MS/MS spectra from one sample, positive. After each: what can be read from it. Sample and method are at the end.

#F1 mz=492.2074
65.976 ... 4
66.969 ... 3
69.034 ... 8 "C4H5O+"
73.082 ... 3
85.029 ... 5 "C4H5O2+"
85.110 ... 3
87.044 ... 19 "C4H7O2+"
97.029 ... 12 "C5H5O2+"
115.039 ... 31 "C5H7O3+"
131.049 ... 90 "C9H7O+"
133.049 ... 29 "C5H9O4+"
142.021 ... 4
150.076 ... 9 "C5H12NO4+"
163.075 ... 100 "C10H11O2+"
337.686 ... 8
402.148 ... 4
467.489 ... 4
ID: Tentatively COc1cc(C=CCO)ccc1OC1OC(COC2OCC(O)(CO)C2O)C(O)C(O)C1O or a related isomer (C21H30O12, [M+NH4]+). Retention time: 3.4 min.
Candidates for C21H30O12 [M+NH4]+, with the chance of each: COc1cc(C=CCO)ccc1OC1OC(CO)C(O)C(OC2OCC(O)(CO)C2O)C1O, p=0.06 | COc1cc(C=CCOC2OC(COC3OCC(O)(CO)C3O)C(O)C(O)C2O)ccc1O, p=0.04 | COc1cc(C=CCO)ccc1OC1OC(COC2OCC(O)(CO)C2O)C(O)C(O)C1O, p=0.04 | other, p=0.86

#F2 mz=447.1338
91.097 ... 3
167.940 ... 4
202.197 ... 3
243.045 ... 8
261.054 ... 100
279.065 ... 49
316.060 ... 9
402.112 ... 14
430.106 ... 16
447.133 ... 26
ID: Neutral losses: NH3 to 430.106, CH3NO to 402.112. Tentative formulas, best first: C20H23N4O6S+ (89% of fragment height); C28H19N2O4+ (85% of fragment height). Assuming C20H23N4O6S+: assigned ions: 430.106 C20H20N3O6S+, 402.112 C19H20N3O5S+. Retention time: 3.4 min.

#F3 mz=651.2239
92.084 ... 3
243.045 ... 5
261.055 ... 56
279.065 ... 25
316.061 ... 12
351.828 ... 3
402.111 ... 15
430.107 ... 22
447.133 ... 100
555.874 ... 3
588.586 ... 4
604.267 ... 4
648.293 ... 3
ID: Tentative formulas, best first: C26H39N2O17+ (77% of fragment height). Retention time: 3.4 min.

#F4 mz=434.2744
125.096 ... 14 "C8H13O+"
149.096 ... 18 "C10H13O+"
151.111 ... 3
153.091 ... 4 "C9H13O2+"
163.148 ... 3
191.143 ... 19 "C13H19O+"
209.153 ... 100 "C13H21O2+"
227.164 ... 16 "C13H23O3+"
ID: C21H40NO8+; most likely C21H36O8 as [M+NH4]+. No structure assigned. Retention time: 4.0 min.

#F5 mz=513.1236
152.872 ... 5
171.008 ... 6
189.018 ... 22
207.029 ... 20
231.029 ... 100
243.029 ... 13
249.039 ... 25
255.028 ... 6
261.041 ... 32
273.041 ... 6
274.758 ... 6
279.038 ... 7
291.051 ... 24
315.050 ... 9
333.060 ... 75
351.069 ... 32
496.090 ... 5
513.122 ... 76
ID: Neutral losses: C6H10O5 to 351.069, C6H12O6 to 333.060, C12H20O10 to 189.018. Retention time: 1.9 min.

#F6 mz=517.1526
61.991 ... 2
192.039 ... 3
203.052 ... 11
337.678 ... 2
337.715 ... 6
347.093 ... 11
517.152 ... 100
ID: Tentative composition C20H30NaO14+. This scan alone may not settle the call. Retention time: 2.8 min.

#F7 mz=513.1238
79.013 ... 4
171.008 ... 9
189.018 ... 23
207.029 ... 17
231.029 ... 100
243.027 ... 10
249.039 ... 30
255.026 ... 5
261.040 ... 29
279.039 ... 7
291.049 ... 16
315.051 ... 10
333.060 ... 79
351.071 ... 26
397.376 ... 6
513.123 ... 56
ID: Neutral losses: C6H10O5 to 351.071, C6H12O6 to 333.060, C12H20O10 to 189.018. Tentative formulas, best first: C16H26N4O13P+ (96% of fragment height). Retention time: 1.9 min.

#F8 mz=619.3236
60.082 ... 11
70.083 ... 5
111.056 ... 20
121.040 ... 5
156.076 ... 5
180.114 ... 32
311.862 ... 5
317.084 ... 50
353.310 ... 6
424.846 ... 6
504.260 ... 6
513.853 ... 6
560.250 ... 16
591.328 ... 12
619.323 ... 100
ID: Neutral losses: CO to 591.328, C3H9N to 560.250. Fragments with one fitting formula: 111.056 C5H7N2O+, 60.082 C3H10N+. Retention time: 4.0 min.

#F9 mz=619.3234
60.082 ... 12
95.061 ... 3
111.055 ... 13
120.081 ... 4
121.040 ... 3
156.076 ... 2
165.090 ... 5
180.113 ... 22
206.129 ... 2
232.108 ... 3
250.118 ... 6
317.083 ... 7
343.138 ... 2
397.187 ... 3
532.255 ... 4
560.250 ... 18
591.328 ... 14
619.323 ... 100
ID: Neutral losses: CO to 591.328, C3H9N to 560.250. Fragments with one fitting formula: 156.076 C6H10N3O2+, 120.081 C8H10N+, 111.055 C5H7N2O+, 95.061 C5H7N2+, 60.082 C3H10N+. Commonly read as 120.081 (phenylalanine immonium), though other structures fit. Retention time: 4.0 min.

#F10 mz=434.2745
54.008 ... 2
95.086 ... 3
125.096 ... 9 "C8H13O+"
149.096 ... 17 "C10H13O+"
153.092 ... 3
163.148 ... 4 "C12H19+"
191.143 ... 13 "C13H19O+"
209.153 ... 100 "C13H21O2+"
227.164 ... 17 "C13H23O3+"
236.902 ... 2
ID: C21H40NO8+; most likely C21H36O8 as [M+NH4]+. No structure assigned. Retention time: 4.0 min.

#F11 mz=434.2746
125.096 ... 13 "C8H13O+"
149.096 ... 17 "C10H13O+"
149.133 ... 2
153.091 ... 2
163.148 ... 2
191.143 ... 20 "C13H19O+"
209.153 ... 100 "C13H21O2+"
227.164 ... 14 "C13H23O3+"
ID: C21H40NO8+; most likely C21H36O8 as [M+NH4]+. No structure assigned. Retention time: 4.0 min.

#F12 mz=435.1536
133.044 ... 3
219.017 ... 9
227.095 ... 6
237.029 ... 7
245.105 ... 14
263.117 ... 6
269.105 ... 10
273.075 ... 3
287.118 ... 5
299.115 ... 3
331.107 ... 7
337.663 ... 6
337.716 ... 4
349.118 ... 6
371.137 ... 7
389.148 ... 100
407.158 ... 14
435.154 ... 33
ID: Reads as metal adduct ion. Retention time: 3.7 min.

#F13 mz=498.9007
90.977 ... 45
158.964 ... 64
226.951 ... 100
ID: Reads as salt cluster ion (C7H3O10F6Na6+). Retention time: 1.8 min.

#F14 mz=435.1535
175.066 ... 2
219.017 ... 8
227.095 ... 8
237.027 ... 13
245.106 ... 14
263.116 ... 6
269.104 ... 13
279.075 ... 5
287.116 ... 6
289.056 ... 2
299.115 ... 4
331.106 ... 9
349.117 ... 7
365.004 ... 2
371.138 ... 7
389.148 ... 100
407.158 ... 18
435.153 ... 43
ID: Reads as metal adduct ion. Retention time: 3.7 min.

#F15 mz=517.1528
82.868 ... 2
130.901 ... 2
170.902 ... 2
201.010 ... 2
203.052 ... 12 "C6H12NaO6+"
307.077 ... 2
337.714 ... 5
347.096 ... 12 "C12H20NaO10+"
429.005 ... 2
517.153 ... 100 "C20H30NaO14+ precursor"
ID: Tentative composition C20H30NaO14+. This scan alone may not settle the call. Retention time: 2.8 min.
Candidates for C20H30O14 [M+Na]+, with the chance of each: COc1cc(OC2OC(COC3OC(CO)C(O)C(O)C3O)C(O)C(O)C2O)cc(OC)c1O, p=0.16 | OCC1OC(O)C(O)C(O)C1OC1OC(CO)C(OCCOc2cc(O)cc(O)c2)C(O)C1O, p=0.03 | other, p=0.81

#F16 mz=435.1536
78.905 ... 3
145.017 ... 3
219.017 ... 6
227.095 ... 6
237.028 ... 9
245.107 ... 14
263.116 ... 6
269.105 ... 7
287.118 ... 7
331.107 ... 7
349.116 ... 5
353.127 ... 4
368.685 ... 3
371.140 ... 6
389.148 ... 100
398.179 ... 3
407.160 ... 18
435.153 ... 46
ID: Reads as metal adduct ion. Retention time: 3.7 min.

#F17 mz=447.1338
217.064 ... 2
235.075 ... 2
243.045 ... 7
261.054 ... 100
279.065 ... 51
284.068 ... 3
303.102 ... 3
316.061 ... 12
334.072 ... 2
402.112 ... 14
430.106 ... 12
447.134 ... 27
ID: Neutral losses: CH3NO to 402.112. Tentative formulas, best first: C20H23N4O6S+ (89% of fragment height). Assuming C20H23N4O6S+: fragments: 430.106 C20H20N3O6S+, 402.112 C19H20N3O5S+. Retention time: 3.4 min.

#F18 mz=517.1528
58.024 ... 2
68.958 ... 2
163.056 ... 3
203.052 ... 13 "C6H12NaO6+"
337.705 ... 8
347.094 ... 15 "C12H20NaO10+"
517.152 ... 100 "C20H30NaO14+ precursor"
ID: Tentative composition C20H30NaO14+. Retention time: 2.8 min.
Candidates for C20H30O14 [M+Na]+, with the chance of each: COc1cc(OC2OC(COC3OC(CO)C(O)C(O)C3O)C(O)C(O)C2O)cc(OC)c1O, p=0.20 | OCC1OC(O)C(O)C(O)C1OC1OC(CO)C(OCCOc2cc(O)cc(O)c2)C(O)C1O, p=0.04 | other, p=0.76

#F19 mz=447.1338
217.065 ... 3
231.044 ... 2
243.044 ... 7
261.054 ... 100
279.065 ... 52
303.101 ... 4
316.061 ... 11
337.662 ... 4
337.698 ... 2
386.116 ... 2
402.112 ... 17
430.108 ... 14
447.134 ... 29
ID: Neutral losses: NH3 to 430.108, CH3NO to 402.112. Tentative formulas, best first: C20H23N4O6S+ (86% of fragment height); C28H19N2O4+ (83% of fragment height); C22H25Cl2N4O2+ (85% of fragment height). Retention time: 3.3 min.

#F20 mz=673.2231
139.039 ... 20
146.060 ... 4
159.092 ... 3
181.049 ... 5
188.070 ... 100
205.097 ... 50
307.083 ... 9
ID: Tentative formulas, best first: C32H37N2O14+ (92% of fragment height). Retention time: 3.3 min.

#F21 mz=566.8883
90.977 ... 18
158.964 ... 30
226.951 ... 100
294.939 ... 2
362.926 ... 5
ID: Reads as inorganic or metal-containing ion. Retention time: 1.8 min.

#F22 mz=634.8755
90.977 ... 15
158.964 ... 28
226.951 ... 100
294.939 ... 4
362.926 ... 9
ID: Reads as inorganic or metal-containing ion. Retention time: 1.8 min.

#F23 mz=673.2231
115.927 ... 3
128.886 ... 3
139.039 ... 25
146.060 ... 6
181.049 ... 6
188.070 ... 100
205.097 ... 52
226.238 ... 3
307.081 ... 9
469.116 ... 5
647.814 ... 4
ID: Tentative formulas, best first: C32H37N2O14+ (82% of fragment height). Retention time: 3.3 min.

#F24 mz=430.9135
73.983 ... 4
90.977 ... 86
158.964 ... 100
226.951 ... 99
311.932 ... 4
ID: Reads as inorganic or metal-containing ion. Retention time: 1.8 min.

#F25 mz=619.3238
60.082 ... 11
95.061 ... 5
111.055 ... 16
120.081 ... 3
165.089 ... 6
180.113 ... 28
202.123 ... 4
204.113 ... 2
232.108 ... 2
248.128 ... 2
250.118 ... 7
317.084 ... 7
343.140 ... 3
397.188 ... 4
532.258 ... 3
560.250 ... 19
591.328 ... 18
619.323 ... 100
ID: Neutral losses: CO to 591.328, C3H9N to 560.250. Fragments with one fitting formula: 120.081 C8H10N+, 111.055 C5H7N2O+, 95.061 C5H7N2+, 60.082 C3H10N+. Retention time: 4.0 min.

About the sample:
Organism: Squamellaria kajewskii
MS platform: Orbitrap Fusion
Study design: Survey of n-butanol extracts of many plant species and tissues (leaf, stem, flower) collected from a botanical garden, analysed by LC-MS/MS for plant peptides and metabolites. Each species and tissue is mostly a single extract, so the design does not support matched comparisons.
Material: stem
Setting: botanical garden, adult live plants
Title: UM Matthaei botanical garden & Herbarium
Keywords: Plant peptides
